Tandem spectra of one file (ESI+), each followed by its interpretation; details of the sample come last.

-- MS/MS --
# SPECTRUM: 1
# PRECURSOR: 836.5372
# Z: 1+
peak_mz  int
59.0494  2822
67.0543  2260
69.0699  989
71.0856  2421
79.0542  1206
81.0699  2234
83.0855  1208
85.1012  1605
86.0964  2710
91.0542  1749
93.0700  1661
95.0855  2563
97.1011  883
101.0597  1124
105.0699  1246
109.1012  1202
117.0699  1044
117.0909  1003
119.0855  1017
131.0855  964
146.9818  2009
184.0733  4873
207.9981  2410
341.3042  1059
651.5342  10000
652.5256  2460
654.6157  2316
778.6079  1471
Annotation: Small ions: 131.0855 C10H11+, 119.0855 C9H11+, 117.0909 C6H13O2+, 117.0699 C9H9+, 109.1012 C8H13+, 105.0699 C8H9+, 101.0597 C5H9O2+, 97.1011 C7H13+, 95.0855 C7H11+, 93.0700 C7H9+, 91.0542 C7H7+, 86.0964 C5H12N+, 85.1012 C6H13+, 83.0855 C6H11+, 81.0699 C6H9+, 79.0542 C6H7+, 71.0856 C5H11+, 69.0699 C5H9+, 67.0543 C5H7+, 59.0494 C3H7O+. Elutes at 9.4 min.

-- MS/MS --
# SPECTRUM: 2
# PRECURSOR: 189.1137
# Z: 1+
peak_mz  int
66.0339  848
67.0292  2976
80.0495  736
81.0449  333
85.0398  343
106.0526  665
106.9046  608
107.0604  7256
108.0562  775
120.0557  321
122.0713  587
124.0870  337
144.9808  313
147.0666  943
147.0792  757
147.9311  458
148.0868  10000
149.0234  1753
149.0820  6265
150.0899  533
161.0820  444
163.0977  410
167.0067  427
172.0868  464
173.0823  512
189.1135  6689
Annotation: Tentative composition C10H13N4+. Elutes at 11.5 min.
Fragment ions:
- 66.0339 = C4H4N+
- 67.0292 = C3H3N2+
- 80.0495 = C5H6N+
- 107.0604 = C6H7N2+ (loss of C4H6N2)
- 108.0562 = C5H6N3+ (loss of C5H7N)
- 122.0713 = C6H8N3+ (loss of C4H5N)
- 147.0666 = C7H7N4+ (loss of C3H6)
- 148.0868 = C8H10N3+ (loss of C2H3N)
- 149.0820 = C7H9N4+ (loss of C3H4)
- 161.0820 = C8H9N4+ (loss of C2H4)
- 163.0977 = C8H11N4+ (loss of C2H2)
- 172.0868 = C10H10N3+ (loss of NH3)
- 173.0823 = C9H9N4+ (loss of CH4)
- 189.1135 = precursor

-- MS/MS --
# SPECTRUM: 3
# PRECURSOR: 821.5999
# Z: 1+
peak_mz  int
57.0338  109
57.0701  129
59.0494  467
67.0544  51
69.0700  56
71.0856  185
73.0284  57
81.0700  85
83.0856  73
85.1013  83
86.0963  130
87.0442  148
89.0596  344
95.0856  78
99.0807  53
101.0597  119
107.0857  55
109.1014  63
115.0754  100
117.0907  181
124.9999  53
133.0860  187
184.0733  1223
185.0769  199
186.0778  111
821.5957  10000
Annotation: Small ions: 133.0860 C6H13O3+, 117.0907 C6H13O2+, 115.0754 C6H11O2+, 109.1014 C8H13+, 101.0597 C5H9O2+, 95.0856 C7H11+, 89.0596 C4H9O2+, 87.0442 C4H7O2+, 86.0963 C5H12N+, 85.1013 C6H13+, 83.0856 C6H11+, 81.0700 C6H9+, 71.0856 C5H11+, 59.0494 C3H7O+, 57.0701 C4H9+, 57.0338 C3H5O+. Elutes at 9.3 min.

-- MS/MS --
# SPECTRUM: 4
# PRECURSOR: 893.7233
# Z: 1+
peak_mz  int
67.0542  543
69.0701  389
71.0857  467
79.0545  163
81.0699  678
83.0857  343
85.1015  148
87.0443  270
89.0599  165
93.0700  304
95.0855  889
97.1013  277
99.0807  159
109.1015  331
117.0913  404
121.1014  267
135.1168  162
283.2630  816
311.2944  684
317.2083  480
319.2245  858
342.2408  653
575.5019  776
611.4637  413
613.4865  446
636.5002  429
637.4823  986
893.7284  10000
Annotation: Small ions: 135.1168 C10H15+, 121.1014 C9H13+, 117.0913 C6H13O2+, 109.1015 C8H13+, 99.0807 C6H11O+, 97.1013 C7H13+, 95.0855 C7H11+, 93.0700 C7H9+, 89.0599 C4H9O2+, 87.0443 C4H7O2+, 85.1015 C6H13+, 83.0857 C6H11+, 81.0699 C6H9+, 79.0545 C6H7+, 71.0857 C5H11+, 69.0701 C5H9+, 67.0542 C5H7+. Elutes at 11.4 min.

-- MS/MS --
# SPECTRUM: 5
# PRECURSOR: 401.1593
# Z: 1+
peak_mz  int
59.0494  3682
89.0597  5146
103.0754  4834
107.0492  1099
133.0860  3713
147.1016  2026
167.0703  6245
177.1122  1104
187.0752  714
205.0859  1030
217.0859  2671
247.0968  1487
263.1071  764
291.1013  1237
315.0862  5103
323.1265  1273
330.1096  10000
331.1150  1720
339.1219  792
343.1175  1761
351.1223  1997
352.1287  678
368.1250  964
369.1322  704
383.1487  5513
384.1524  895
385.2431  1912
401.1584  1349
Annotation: Probably not a sample metabolite as such: calcium adduct ion, CaC16H29N2O7+. Elutes at 3.0 min.

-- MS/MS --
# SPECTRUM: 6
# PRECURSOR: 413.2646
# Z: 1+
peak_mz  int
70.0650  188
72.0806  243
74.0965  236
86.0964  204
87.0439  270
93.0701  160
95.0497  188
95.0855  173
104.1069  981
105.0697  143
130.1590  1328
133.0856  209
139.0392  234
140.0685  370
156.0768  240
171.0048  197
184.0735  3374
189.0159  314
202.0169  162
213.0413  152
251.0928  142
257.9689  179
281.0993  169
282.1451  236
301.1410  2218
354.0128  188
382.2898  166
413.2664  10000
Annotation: Small ions: 156.0768 C6H10N3O2+, 139.0392 C7H7O3+, 133.0856 C6H13O3+, 130.1590 C8H20N+, 104.1069 C5H14NO+, 95.0855 C7H11+, 87.0439 C4H7O2+, 86.0964 C5H12N+, 74.0965 C4H12N+, 72.0806 C4H10N+, 70.0650 C4H8N+. Elutes at 1.6 min.

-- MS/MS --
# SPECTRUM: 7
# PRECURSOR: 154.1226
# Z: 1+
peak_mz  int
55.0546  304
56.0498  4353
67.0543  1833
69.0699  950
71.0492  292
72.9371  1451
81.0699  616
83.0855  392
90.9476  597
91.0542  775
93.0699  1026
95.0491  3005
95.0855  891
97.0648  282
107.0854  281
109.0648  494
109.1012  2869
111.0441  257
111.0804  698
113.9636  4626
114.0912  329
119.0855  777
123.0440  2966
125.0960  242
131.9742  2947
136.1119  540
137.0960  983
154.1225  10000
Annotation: Composition C9H16NO+; not identified further. Elutes at 2.8 min.
Fragment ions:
- 55.0546 = C4H7+ (loss of C5H9NO)
- 56.0498 = C3H6N+ (loss of C6H10O)
- 67.0543 = C5H7+ (loss of C4H9NO)
- 69.0699 = C5H9+ (loss of C4H7NO)
- 71.0492 = C4H7O+ (loss of C5H9N)
- 81.0699 = C6H9+ (loss of C3H7NO)
- 83.0855 = C6H11+ (loss of C3H5NO)
- 91.0542 = C7H7+ (loss of C2H9NO)
- 93.0699 = C7H9+ (loss of C2H7NO)
- 95.0491 = C6H7O+ (loss of C3H9N)
- 95.0855 = C7H11+ (loss of C2H5NO)
- 97.0648 = C6H9O+ (loss of C3H7N)
- 107.0854 = C8H11+ (loss of CH5NO)
- 109.0648 = C7H9O+ (loss of C2H7N)
- 109.1012 = C8H13+ (loss of CH3NO)
- 111.0804 = C7H11O+ (loss of C2H5N)
- 114.0912 = C6H12NO+ (loss of C3H4)
- 119.0855 = C9H11+ (loss of H2O + NH3)
- 125.0960 = C8H13O+ (loss of CH3N)
- 136.1119 = C9H14N+ (loss of H2O)
- 137.0960 = C9H13O+ (loss of NH3)
- 154.1225 = precursor

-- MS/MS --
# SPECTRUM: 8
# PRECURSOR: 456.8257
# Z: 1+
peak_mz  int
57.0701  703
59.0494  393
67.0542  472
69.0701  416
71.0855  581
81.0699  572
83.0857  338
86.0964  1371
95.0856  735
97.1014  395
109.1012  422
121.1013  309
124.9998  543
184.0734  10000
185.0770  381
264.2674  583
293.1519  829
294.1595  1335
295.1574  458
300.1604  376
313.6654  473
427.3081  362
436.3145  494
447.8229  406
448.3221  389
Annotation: Small ions: 95.0856 C7H11+, 86.0964 C5H12N+, 81.0699 C6H9+, 71.0855 C5H11+, 57.0701 C4H9+. Elutes at 9.3 min.

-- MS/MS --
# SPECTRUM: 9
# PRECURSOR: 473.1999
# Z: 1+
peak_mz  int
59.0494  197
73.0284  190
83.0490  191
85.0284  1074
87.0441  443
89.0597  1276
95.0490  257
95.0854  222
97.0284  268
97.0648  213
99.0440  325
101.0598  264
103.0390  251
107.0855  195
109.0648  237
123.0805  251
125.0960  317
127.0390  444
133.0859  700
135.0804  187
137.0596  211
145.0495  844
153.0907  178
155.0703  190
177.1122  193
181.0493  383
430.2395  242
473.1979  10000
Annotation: Small ions: 155.0703 C8H11O3+, 145.0495 C6H9O4+, 135.0804 C9H11O+, 133.0859 C6H13O3+, 127.0390 C6H7O3+, 125.0960 C8H13O+, 123.0805 C8H11O+, 109.0648 C7H9O+, 107.0855 C8H11+, 103.0390 C4H7O3+, 101.0598 C5H9O2+, 99.0440 C5H7O2+, 97.0648 C6H9O+, 97.0284 C5H5O2+, 95.0854 C7H11+, 95.0490 C6H7O+, 89.0597 C4H9O2+, 87.0441 C4H7O2+, 85.0284 C4H5O2+, 83.0490 C5H7O+, 73.0284 C3H5O2+, 59.0494 C3H7O+. Elutes at 3.9 min.

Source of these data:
MS platform: Q Exactive
Run type: pooled QC
Method: C18 positive ESI Q Exactive Plus
Project: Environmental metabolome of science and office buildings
